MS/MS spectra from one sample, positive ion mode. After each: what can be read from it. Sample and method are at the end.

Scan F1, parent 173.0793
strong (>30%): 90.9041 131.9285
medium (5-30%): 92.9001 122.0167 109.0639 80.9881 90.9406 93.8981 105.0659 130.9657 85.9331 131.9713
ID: Reads as inorganic or metal-containing ion. Eluted at 4.7 min.

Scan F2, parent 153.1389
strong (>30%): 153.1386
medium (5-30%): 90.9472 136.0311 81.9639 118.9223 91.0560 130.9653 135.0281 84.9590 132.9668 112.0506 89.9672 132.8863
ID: Ion formula probably C9H17N2+. A better scan would help confirm this. Eluted at 4.6 min.

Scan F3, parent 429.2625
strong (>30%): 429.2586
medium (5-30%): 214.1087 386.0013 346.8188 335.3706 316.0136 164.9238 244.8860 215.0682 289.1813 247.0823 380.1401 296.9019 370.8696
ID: Ion formula probably C24H38NaO5+. A better scan would help confirm this. Eluted at 4.4 min.

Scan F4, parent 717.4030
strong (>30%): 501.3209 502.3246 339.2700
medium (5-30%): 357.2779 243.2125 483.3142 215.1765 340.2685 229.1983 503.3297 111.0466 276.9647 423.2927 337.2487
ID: Ion formula probably C36H61O14+. Eluted at 4.4 min.

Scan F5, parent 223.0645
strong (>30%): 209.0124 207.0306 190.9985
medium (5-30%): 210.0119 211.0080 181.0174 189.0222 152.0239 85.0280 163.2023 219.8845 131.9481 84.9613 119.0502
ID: Ion formula probably C9H19S3+. A better scan would help confirm this. Some main peaks are unassigned, so the spectrum may be mixed. Eluted at 4.6 min.

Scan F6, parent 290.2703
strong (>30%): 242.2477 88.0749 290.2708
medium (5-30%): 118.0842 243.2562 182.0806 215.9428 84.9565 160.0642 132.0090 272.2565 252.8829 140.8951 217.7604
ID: Composition C16H36NO3+; not identified further. A better scan would help confirm this. Eluted at 4.5 min.
Fragment ions: 290.2708 = precursor; 242.2477 = C15H32NO+ loss of CH4O2; 88.0749 = C4H10NO+

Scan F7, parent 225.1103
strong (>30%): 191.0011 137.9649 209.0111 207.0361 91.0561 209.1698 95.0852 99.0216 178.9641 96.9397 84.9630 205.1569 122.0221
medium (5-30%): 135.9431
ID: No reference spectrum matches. No confident formula. By mass alone: 95.0852 C7H11+. Eluted at 4.5 min.

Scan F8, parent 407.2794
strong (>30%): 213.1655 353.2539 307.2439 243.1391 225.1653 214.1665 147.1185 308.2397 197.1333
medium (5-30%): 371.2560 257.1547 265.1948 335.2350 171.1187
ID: Composition C24H39O5+; not identified further. A better scan would help confirm this. Some main peaks are unassigned, so the spectrum may be mixed. Eluted at 4.5 min.

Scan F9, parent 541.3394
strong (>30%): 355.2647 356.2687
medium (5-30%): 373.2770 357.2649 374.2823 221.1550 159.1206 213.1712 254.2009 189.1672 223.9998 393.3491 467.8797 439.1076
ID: Ion formula probably C29H49O9+. A better scan would help confirm this. Some main peaks are unassigned, so the spectrum may be mixed. Eluted at 4.5 min.

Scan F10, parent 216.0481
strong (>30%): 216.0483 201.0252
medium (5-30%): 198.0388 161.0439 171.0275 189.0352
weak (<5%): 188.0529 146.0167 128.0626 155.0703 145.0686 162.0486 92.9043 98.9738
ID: Ion C12H10NOS+, likely [M+H]+ of C12H9NOS; structure open. A better scan would help confirm this. Eluted at 4.4 min.
Fragment ions: 216.0483 = precursor; 201.0252 = C11H7NOS+•; 188.0529 = C11H10NS+ loss of CO

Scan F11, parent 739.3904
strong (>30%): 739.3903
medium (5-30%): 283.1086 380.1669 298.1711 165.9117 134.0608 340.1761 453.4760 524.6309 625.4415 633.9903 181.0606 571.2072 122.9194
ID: Ion formula probably C36H60NaO14+. Another ion of the same compound would help confirm this. Eluted at 4.5 min.

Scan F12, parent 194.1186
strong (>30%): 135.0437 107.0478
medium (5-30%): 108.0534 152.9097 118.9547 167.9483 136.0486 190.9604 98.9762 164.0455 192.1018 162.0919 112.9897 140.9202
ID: Composition C11H16NO2+; not identified further. A better scan would help confirm this. Eluted at 4.4 min.
Fragment ions: 162.0919 = C10H12NO+ loss of CH4O; 135.0437 = C8H7O2+ loss of C3H9N

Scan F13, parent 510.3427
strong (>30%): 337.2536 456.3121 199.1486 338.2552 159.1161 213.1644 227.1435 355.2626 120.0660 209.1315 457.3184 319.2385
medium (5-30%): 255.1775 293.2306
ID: Ion C28H48NO7+, likely [M+H]+ of C28H47NO7; structure open. Likely class: Steroids and steroid derivatives. Eluted at 4.2 min.
Fragment ions: 456.3121 = C28H42NO4+ loss of 3 H2O; 338.2552 = C16H36NO6+ loss of C12H12O; 293.2306 = C15H33O5+; 227.1435 = C16H19O+; 213.1644 = C16H21+; 209.1315 = C16H17+; 199.1486 = C15H19+; 159.1161 = C12H15+; 120.0660 = C4H10NO3+
Chance of each structure: CC(CCC(=O)NC(CCO)C(=O)O)C1CCC2C3C(O)CC4CC(O)CCC4(C)C3CC(O)C12C as [M+H]+ (in silico) 0.08; CC(CCC(=O)OC1CCOC1=O)C1CCC2C3C(O)CC4CC(O)CCC4(C)C3CC(O)C12C as [M+NH4]+ 0.08; Thr-CA, CC(O)C(NC(=O)CCC(C)C1CCC2C3C(O)CC4CC(O)CCC4(C)C3CC(O)C12C)C(=O)O as [M+H]+ 0.07; not listed 0.77

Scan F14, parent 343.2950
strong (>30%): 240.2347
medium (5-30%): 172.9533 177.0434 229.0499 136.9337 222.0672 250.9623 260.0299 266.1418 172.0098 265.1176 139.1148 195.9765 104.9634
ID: Ion formula probably C19H39N2O3+. Some main peaks are unassigned, so the spectrum may be mixed. Eluted at 4.6 min.

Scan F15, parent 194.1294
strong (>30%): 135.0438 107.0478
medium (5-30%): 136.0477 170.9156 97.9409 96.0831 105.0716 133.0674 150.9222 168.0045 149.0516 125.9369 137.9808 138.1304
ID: Ion formula probably C10H16N3O+. This spectrum alone may not be enough to confirm it. Eluted at 4.3 min.

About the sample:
Sample origin: Bifidobacterium longum
Acquired on: maXis
Study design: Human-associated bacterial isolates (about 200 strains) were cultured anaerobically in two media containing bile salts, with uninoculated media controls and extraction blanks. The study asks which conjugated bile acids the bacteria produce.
Extract: methanol
Method: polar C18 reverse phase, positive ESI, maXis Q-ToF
Time: 72 h anaerobic incubation
Medium: fecal culture medium with bile salts
Material: bacterial culture
Strain: Bifidobacterium longum subsp. longum 44B
Data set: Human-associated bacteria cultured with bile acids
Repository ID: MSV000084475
